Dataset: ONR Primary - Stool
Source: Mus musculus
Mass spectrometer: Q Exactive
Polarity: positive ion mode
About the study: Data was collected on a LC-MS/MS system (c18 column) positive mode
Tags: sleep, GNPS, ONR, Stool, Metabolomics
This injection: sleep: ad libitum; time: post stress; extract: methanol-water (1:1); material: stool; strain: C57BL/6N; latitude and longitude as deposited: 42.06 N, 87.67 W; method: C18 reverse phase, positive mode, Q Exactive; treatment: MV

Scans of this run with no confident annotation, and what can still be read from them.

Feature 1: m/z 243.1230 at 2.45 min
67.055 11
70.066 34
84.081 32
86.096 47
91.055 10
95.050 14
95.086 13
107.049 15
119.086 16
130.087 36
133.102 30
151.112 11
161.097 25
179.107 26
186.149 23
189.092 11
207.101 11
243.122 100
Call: Neutral losses: 2 H2O to 207.101, 3 H2O to 189.092, CH2O2 + H2O to 179.107. Small ions: 151.112 C10H15O+, 133.102 C10H13+, 119.086 C9H11+, 107.049 C7H7O+, 95.086 C7H11+, 95.050 C6H7O+, 91.055 C7H7+, 86.096 C5H12N+, 84.081 C5H10N+, 70.066 C4H8N+, 67.055 C5H7+. Formula: undetermined. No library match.

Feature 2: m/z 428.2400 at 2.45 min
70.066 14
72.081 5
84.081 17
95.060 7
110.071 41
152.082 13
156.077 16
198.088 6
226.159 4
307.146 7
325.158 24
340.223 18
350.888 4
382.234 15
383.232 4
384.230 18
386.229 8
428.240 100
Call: Neutral losses: C2H2O to 386.229, CH2O2 to 382.234. Small ions: 156.077 C6H10N3O2+, 152.082 C7H10N3O+, 110.071 C5H8N3+, 95.060 C5H7N2+, 84.081 C5H10N+, 72.081 C4H10N+, 70.066 C4H8N+. Formula: undetermined. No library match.

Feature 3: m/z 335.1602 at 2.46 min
55.055 3 C4H7+
59.998 2
70.065 7 C4H8N+
71.050 2 C4H7O+
84.081 9 C5H10N+
86.060 3 C4H8NO+
86.097 2 C5H12N+
101.060 3 C5H9O2+
104.071 4 C4H10NO2+
120.080 2 C8H10N+
135.056 3 C7H7N2O+
235.108 27 C12H15N2O3+
289.202 3
317.111 2
335.160 100 precursor
Call: Best ion formula, uncertain: C17H23N2O5+. A better scan would help confirm this.

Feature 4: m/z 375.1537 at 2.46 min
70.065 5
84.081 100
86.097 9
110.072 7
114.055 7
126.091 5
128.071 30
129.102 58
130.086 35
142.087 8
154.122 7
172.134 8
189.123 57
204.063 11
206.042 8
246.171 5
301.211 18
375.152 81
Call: Small ions: 142.087 C7H12NO2+, 130.086 C6H12NO2+, 129.102 C6H13N2O+, 128.071 C6H10NO2+, 126.091 C7H12NO+, 114.055 C5H8NO2+, 86.097 C5H12N+, 84.081 C5H10N+, 70.065 C4H8N+. Formula: undetermined. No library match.

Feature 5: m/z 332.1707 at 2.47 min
70.065 25 C4H8N+
72.081 14 C4H10N+
84.081 32 C5H10N+
86.097 18 C5H12N+
100.039 45 C4H6NO2+
112.076 5 C6H10NO+
118.050 9 C4H8NO3+
123.044 16 C7H7O2+
130.086 9 C6H12NO2+
146.045 100 C5H8NO4+
149.060 5 C9H9O2+
184.134 5 C10H18NO2+
257.185 6
267.090 6
268.190 27
286.164 16 C14H24NO5+ (loss of CH2O2)
314.196 6
332.173 14 precursor
Call: Ion C15H26NO7+, likely [M+H]+ of C15H25NO7; structure open. Likely class: Carboxylic acids and derivatives.

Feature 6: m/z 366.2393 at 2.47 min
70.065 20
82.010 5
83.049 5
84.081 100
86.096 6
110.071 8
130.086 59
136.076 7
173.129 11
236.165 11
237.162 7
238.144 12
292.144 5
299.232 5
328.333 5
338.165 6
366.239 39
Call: Small ions: 173.129 C8H17N2O2+, 136.076 C8H10NO+, 130.086 C6H12NO2+, 110.071 C5H8N3+, 86.096 C5H12N+, 84.081 C5H10N+, 70.065 C4H8N+. Tentative formulas, best first: C19H32N3O4+, score 0.29. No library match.

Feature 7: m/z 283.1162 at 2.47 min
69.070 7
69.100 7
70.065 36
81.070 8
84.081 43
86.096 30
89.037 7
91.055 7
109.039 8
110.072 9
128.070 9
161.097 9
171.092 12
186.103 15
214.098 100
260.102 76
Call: Small ions: 171.092 C11H11N2+, 109.039 C5H5N2O+, 91.055 C7H7+, 86.096 C5H12N+, 84.081 C5H10N+, 81.070 C6H9+, 70.065 C4H8N+, 69.070 C5H9+. Formula: undetermined. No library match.

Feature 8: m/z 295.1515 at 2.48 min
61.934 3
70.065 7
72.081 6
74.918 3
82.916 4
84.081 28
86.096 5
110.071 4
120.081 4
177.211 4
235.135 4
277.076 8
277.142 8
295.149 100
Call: Neutral losses: H2O to 277.142. Tentative formulas, best first: C12H19N6O3+, score 0.79. The first would be C12H18N6O3 as [M+H]+. Under C12H19N6O3+: fragment formulas: 277.142 C12H17N6O2+, 120.081 C8H10N+, 110.071 C5H8N3+, 86.096 C5H12N+, 84.081 C5H10N+, 72.081 C4H10N+, 70.065 C4H8N+. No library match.

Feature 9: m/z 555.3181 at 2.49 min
100.076 100 C5H10NO+
112.112 3
113.071 3
155.118 20 C8H15N2O+
171.149 13 C9H19N2O+
225.091 7 C15H13O2+
421.213 7 C25H29N2O4+
537.306 21 C30H41N4O5+ (loss of H2O)
538.309 5
555.318 37 precursor
Call: Best ion formula, uncertain: C30H43N4O6+. A better scan would help confirm this.

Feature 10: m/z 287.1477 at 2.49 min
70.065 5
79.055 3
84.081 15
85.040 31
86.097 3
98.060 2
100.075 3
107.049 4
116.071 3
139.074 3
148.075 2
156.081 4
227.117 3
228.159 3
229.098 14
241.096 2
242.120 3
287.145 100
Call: Small ions: 116.071 C5H10NO2+, 107.049 C7H7O+, 100.075 C5H10NO+, 86.097 C5H12N+, 85.040 C3H5N2O+, 84.081 C5H10N+, 79.055 C6H7+, 70.065 C4H8N+. Formula: undetermined. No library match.

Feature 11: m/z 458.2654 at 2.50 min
70.066 19 C4H8N+
72.081 89 C4H10N+
84.044 7 C4H6NO+
84.081 30 C5H10N+
86.096 8 C5H12N+
112.112 18 C7H14N+
130.087 5 C6H12NO2+
229.153 6
294.114 7
295.097 11
323.090 6
324.159 7 C20H22NO3+
370.165 99 C21H24NO5+ (loss of C4H12N2)
371.168 9
387.190 7 C21H27N2O5+ (loss of C4H9N)
440.192 5
441.239 48 C25H33N2O5+ (loss of NH3)
458.265 100 precursor
Call: Ion C25H36N3O5+, likely [M+H]+ of C25H35N3O5; structure open. A better scan would help confirm this.

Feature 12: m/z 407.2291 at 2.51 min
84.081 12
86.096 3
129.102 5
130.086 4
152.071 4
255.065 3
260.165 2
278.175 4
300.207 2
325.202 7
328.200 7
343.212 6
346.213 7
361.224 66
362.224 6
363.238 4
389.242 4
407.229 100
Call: Neutral losses: CH2O2 to 361.224. Small ions: 152.071 C8H10NO2+, 130.086 C6H12NO2+, 129.102 C6H13N2O+, 86.096 C5H12N+, 84.081 C5H10N+. Tentative formulas, best first: C20H31N4O5+, score 0.42. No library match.

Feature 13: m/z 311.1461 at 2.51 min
52.974 1
70.066 4 C4H8N+
81.071 1 C6H9+
84.081 12 C5H10N+
110.072 7 C5H8N3+ histidine immonium
130.087 1 C6H12NO2+
156.078 1
180.066 5 C9H10NO3+
251.073 1
265.061 1
274.145 2
287.174 1
288.182 2
292.154 2
293.135 5 C12H17N6O3+ (loss of H2O)
293.173 5
311.147 100 precursor
Call: Likely histidine, NC(Cc1c[nH]cn1)C(=O)O (C6H9N3O2, [2M+H]+). This ion alone may not settle the call.

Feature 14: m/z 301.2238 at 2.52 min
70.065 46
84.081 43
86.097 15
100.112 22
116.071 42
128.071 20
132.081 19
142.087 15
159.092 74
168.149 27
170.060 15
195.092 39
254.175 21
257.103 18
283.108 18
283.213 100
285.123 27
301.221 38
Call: Neutral losses: H2O to 283.213. Tentative formulas, best first: C14H29N4O3+, score 0.74. The first would be C14H28N4O3 as [M+H]+. Under C14H29N4O3+: fragments: 283.213 C14H27N4O2+, 168.149 C9H18N3+, 159.092 C10H11N2+, 142.087 C7H12NO2+, 132.081 C9H10N+, 128.071 C6H10NO2+, 116.071 C5H10NO2+, 100.112 C6H14N+, 86.097 C5H12N+, 84.081 C5H10N+, 70.065 C4H8N+. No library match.

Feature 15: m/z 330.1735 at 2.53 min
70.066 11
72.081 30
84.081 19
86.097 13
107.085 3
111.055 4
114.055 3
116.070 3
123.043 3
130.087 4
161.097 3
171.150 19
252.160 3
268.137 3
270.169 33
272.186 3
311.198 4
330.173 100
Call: Small ions: 130.087 C6H12NO2+, 116.070 C5H10NO2+, 114.055 C5H8NO2+, 111.055 C5H7N2O+, 107.085 C8H11+, 86.097 C5H12N+, 84.081 C5H10N+, 72.081 C4H10N+, 70.066 C4H8N+. Formula: undetermined. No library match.

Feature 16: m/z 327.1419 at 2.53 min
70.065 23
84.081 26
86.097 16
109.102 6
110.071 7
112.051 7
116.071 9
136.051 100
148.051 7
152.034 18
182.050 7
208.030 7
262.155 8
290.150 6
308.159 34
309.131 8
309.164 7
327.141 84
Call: Small ions: 116.071 C5H10NO2+, 110.071 C5H8N3+, 109.102 C8H13+, 86.097 C5H12N+, 84.081 C5H10N+, 70.065 C4H8N+. Formula: undetermined. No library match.

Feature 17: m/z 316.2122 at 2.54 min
70.065 3
84.081 6 C5H10N+
95.086 5 C7H11+
100.076 6 C5H10NO+
101.060 5 C5H9O2+
123.044 11 C7H7O2+
123.080 18 C8H11O+
158.118 5 C8H16NO2+
175.075 5
222.149 11 C13H20NO2+ (loss of C3H10O3)
256.190 4
258.170 100 C13H24NO4+ (loss of C3H6O)
259.173 5
299.126 2
316.211 21 precursor
Call: Best ion formula, uncertain: C16H30NO5+.

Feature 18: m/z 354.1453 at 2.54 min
70.065 17 C4H8N+
84.081 25 C5H10N+
130.065 84 C9H8N+
134.060 16 C8H8NO+
150.055 100 C8H8NO2+
152.071 86 C8H10NO2+
159.092 21 C10H11N2+
163.087 55 C9H11N2O+
181.097 22 C9H13N2O2+
207.077 21 C10H11N2O3+
225.087 58 C10H13N2O4+
249.102 25 C16H13N2O+
275.117 44 C18H15N2O+ (loss of CH5NO3)
281.128 66 C17H17N2O2+ (loss of C2H3NO2)
292.145 30 C18H18N3O+ (loss of CH2O3)
293.128 25 C18H17N2O2+ (loss of CH3NO2)
310.154 29 C18H20N3O2+ (loss of CO2)
354.147 29 precursor
Call: Ion C19H20N3O4+, likely [M+H]+ of C19H19N3O4; structure open.
Possible structures for C19H19N3O4 [M+H]+ (probability): Cc1ncc(CO)c(C2NC(C(=O)O)Cc3c2[nH]c2ccccc32)c1O: 0.46; Cc1ncc(CO)c(C=NC(Cc2c[nH]c3ccccc23)C(=O)O)c1O: 0.09; O=C(O)C1=CC(=CC=NC(Cc2c[nH]c3ccccc23)C(=O)O)CCN1: 0.03; something else: 0.42

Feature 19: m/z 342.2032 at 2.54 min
60.045 7 C2H6NO+
70.066 55 C4H8N+
83.049 6 C5H7O+
84.081 29 C5H10N+
86.097 20 C5H12N+
110.071 8 C5H8N3+
112.112 19 C7H14N+
116.071 75 C5H10NO2+
130.086 8 C6H12NO2+
142.123 28 C8H16NO+
173.092 27 C7H13N2O3+
186.979 6
199.109 6
199.144 100 C10H19N2O2+
227.139 66 C11H19N2O3+
255.170 68 C13H23N2O3+ (loss of C3H5NO2)
296.197 6 C15H26N3O3+ (loss of CH2O2)
319.660 6
Call: Ion C16H28N3O5+, likely [M+H]+ of C16H27N3O5; structure open. A better scan would help confirm this.

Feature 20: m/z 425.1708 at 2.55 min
66.937 5
70.066 27 C4H8N+
72.081 48 C4H10N+
84.081 31 C5H10N+
110.071 9
116.071 8 C5H10NO2+
130.086 7 C6H12NO2+
187.039 100 C11H7O3+
213.124 8 C10H17N2O3+
242.045 63 C13H8NO4+
260.281 5
267.900 6
277.048 7 C17H9O4+
284.093 6 C16H14NO4+
309.076 53 C18H13O5+
391.653 5
408.142 42
425.170 55 precursor
Call: Ion C23H25N2O6+, likely [M+H]+ of C23H24N2O6; structure open.

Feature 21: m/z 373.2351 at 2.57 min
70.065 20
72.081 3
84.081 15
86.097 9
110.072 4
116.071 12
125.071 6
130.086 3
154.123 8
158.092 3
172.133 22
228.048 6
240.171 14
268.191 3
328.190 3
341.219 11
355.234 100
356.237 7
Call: Small ions: 154.123 C9H16NO+, 125.071 C6H9N2O+, 116.071 C5H10NO2+, 86.097 C5H12N+, 84.081 C5H10N+, 70.065 C4H8N+. Formula: undetermined. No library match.

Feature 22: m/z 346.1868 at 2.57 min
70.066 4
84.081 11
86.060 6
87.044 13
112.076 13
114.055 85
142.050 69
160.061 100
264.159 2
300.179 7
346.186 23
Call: Small ions: 160.061 C6H10NO4+, 142.050 C6H8NO3+, 114.055 C5H8NO2+, 112.076 C6H10NO+, 87.044 C4H7O2+, 86.060 C4H8NO+, 84.081 C5H10N+. Formula: undetermined. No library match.

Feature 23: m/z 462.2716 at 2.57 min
51.894 3
52.070 3
70.065 16 C4H8N+
84.081 19 C5H10N+
86.097 8 C5H12N+
112.087 4 C5H10N3+
145.060 4 C5H9N2O3+
205.963 5
314.223 19 C19H28N3O+
324.194 4
329.234 18 C19H29N4O+
371.244 5 C21H31N4O2+ (loss of C2H5NO3)
374.255 59 C20H32N5O2+ (loss of C3H4O3)
416.265 8 C22H34N5O3+ (loss of CH2O2)
417.249 7 C22H33N4O4+ (loss of CH3NO)
420.262 15 C21H34N5O4+ (loss of C2H2O)
440.413 4
462.272 100 precursor
Call: Best ion formula, uncertain: C23H36N5O5+. A better scan would help confirm this.

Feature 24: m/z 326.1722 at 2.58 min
70.066 19 C4H8N+
84.081 46 C5H10N+
107.049 11 C7H7O+
110.060 16 C6H8NO+
110.071 100 C5H8N3+
112.087 16 C5H10N3+
136.051 57 C6H6N3O+
150.055 19 C8H8NO2+
152.082 17 C7H10N3O+
156.077 67 C6H10N3O2+
198.088 11 C8H12N3O3+
238.191 49 C13H24N3O+ (loss of C2O4)
262.155 16 C14H20N3O2+ (loss of CH2O2 + H2O)
280.169 11
280.201 60
284.196 18
308.192 11
326.172 59 precursor
Call: Ion C15H24N3O5+, likely [M+H]+ of C15H23N3O5; structure open.
Possible structures for C15H23N3O5 [M+H]+ (probability): O=C(O)CCCCCCCC(=O)NC(Cc1cnc[nH]1)C(=O)O (in silico): 0.12; something else: 0.88

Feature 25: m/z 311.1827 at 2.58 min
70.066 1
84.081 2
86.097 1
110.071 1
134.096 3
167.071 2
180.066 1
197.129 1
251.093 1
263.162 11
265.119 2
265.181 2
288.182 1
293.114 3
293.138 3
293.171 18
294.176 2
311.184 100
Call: Neutral losses: H2O to 293.171. Small ions: 134.096 C9H12N+, 84.081 C5H10N+, 70.066 C4H8N+. Formula: undetermined. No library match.
